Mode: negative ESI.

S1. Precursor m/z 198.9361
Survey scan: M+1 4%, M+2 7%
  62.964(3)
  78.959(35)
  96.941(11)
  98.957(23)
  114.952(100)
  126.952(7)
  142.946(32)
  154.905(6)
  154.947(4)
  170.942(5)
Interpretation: Reads as inorganic or metal-containing ion. Estimated probability 0.80. Elutes at 3.3 min. Energy setting: 60.

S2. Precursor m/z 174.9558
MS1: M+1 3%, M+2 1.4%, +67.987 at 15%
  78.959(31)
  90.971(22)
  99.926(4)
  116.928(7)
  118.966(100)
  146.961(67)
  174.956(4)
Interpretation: Reads as inorganic or metal-containing ion. Estimated probability 0.80. Elutes at 3.4 min. Energy setting: 60.

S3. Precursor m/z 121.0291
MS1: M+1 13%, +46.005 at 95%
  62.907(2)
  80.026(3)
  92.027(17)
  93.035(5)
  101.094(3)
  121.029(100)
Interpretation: [M-H]- of C7H6O2; a weak lead is 4-hydroxybenzaldehyde, O=Cc1ccc(O)cc1 or something close to it. Estimated probability 0.52. Elutes at 3.4 min. Energy setting: 60.
Chance of each structure for C7H6O2 [M-H]-: 4-hydroxybenzaldehyde, O=Cc1ccc(O)cc1 0.41; 3-Hydroxybenzaldehyde, O=Cc1cccc(O)c1 0.20; 2-Hydroxybenzaldehyde, O=Cc1ccccc1O 0.08; none of these 0.31

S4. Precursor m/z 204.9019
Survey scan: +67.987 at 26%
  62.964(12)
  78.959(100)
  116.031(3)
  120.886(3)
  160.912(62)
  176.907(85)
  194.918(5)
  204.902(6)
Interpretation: Reads as inorganic or metal-containing ion. Estimated probability 0.80. Elutes at 3.4 min. Energy setting: 60.

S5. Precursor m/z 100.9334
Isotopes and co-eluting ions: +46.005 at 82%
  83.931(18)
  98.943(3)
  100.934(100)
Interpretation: Reads as inorganic or metal-containing ion. A better scan would help confirm this. Estimated probability 0.78. Elutes at 3.3 min. Energy setting: 60.

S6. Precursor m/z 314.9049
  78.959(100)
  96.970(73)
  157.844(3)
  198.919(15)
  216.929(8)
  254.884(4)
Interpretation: Reads as inorganic or metal-containing ion. Estimated probability 0.80. Elutes at 3.4 min. Energy setting: 60.

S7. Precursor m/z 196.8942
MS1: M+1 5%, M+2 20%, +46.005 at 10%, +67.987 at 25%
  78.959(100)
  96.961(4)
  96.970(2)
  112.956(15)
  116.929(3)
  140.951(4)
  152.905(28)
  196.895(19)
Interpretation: Reads as inorganic or metal-containing ion. Estimated probability 0.80. Elutes at 3.4 min. Energy setting: 60.

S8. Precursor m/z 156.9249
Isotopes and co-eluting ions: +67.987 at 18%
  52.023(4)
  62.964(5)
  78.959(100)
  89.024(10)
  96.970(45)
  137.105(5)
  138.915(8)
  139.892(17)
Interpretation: Reads as inorganic or metal-containing ion. Estimated probability 0.80. Elutes at 3.4 min. Energy setting: 60.

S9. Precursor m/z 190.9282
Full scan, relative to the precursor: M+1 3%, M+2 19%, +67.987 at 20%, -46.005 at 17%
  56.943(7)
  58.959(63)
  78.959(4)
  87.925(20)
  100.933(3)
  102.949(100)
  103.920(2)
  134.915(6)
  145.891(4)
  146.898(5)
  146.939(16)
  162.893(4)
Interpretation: Reads as inorganic or metal-containing ion. Estimated probability 0.80. Elutes at 3.4 min. Energy setting: 60.

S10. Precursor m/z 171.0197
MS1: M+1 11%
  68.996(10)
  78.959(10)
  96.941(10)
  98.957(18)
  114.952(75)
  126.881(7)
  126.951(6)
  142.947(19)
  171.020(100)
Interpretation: Ion formula C9H3N2O2-; adduct and structure open. Possibly formed in the source. Much of the strong signal is not assigned to this ion. Elutes at 3.4 min. Energy setting: 60.

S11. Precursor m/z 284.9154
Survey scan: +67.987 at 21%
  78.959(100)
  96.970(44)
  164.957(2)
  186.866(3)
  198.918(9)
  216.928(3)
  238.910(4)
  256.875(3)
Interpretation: Reads as inorganic or metal-containing ion. Estimated probability 0.80. Elutes at 3.4 min. Energy setting: 60.

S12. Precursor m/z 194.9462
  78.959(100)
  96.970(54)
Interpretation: Reads as inorganic or metal-containing ion. Estimated probability 0.80. Elutes at 3.4 min. Energy setting: 60.

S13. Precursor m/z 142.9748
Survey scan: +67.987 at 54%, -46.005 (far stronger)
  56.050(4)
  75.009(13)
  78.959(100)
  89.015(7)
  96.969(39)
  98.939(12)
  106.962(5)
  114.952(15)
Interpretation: Best ion formula, uncertain: CH4O6P-. Estimated probability 0.87. Elutes at 3.4 min. Energy setting: 60.

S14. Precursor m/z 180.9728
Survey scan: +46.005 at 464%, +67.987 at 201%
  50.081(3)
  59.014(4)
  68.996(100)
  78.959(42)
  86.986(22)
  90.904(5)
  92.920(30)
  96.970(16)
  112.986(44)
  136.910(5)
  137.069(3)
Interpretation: Reads as inorganic or metal-containing ion. Estimated probability 0.80. Elutes at 3.4 min. Energy setting: 60.

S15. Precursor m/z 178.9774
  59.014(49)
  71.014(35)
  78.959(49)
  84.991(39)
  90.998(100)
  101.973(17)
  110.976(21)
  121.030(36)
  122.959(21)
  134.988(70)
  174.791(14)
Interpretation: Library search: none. No formula scored well. Neutral losses: CO2 to 134.988. Elutes at 3.4 min. Energy setting: 60.

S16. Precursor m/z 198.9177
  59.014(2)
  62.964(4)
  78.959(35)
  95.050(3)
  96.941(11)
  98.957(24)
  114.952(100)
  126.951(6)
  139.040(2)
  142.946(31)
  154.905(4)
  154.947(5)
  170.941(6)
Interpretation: Reads as inorganic or metal-containing ion. Estimated probability 0.80. The spectrum may be mixed. Elutes at 3.3 min. Energy setting: 60.

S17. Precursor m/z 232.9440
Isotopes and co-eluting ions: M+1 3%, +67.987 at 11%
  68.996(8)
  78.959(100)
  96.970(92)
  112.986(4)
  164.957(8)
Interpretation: Reads as inorganic or metal-containing ion. Estimated probability 0.80. Elutes at 3.4 min. Energy setting: 60.

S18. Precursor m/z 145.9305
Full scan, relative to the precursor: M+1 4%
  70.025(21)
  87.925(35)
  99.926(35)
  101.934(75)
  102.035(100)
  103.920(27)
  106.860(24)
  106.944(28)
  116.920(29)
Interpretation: Reads as inorganic or metal-containing ion. Estimated probability 0.80. Elutes at 3.4 min. Energy setting: 60.

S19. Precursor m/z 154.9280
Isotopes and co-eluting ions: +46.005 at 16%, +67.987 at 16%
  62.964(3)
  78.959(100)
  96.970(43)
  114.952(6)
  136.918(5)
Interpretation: Reads as inorganic or metal-containing ion. Estimated probability 0.80. Elutes at 3.4 min. Energy setting: 60.

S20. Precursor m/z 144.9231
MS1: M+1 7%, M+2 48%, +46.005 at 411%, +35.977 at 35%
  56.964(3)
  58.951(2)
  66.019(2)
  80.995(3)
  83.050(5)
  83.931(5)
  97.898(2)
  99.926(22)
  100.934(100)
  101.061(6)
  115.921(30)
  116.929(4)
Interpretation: Reads as inorganic or metal-containing ion. Estimated probability 0.80. Elutes at 3.3 min. Energy setting: 60.

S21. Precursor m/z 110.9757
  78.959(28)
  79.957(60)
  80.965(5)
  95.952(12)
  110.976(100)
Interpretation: Reads as magnesium adduct ion (MgC3H3OS-). Estimated probability 0.68. Elutes at 3.4 min. Energy setting: 60.

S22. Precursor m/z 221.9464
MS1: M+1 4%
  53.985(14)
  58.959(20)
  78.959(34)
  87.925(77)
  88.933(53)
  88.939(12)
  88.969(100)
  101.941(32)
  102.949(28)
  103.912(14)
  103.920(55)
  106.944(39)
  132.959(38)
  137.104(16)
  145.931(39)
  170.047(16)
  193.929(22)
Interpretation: Reads as inorganic or metal-containing ion. Estimated probability 0.80. Elutes at 3.3 min. Energy setting: 60.

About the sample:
MS platform: Thermo Q Exactive Orbitrap
Preparation in this study: Freeze-dried leaf powder extracted with cold 80% ethanol, sonicated, dried and reconstituted in 50% methanol; UHPLC BEH C18 with water/methanol 0.1% formic acid gradient, Q Exactive Orbitrap, positive and negative modes.
Run type: standard
Material: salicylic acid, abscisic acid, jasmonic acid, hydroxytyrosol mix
Method: negative mode
Sample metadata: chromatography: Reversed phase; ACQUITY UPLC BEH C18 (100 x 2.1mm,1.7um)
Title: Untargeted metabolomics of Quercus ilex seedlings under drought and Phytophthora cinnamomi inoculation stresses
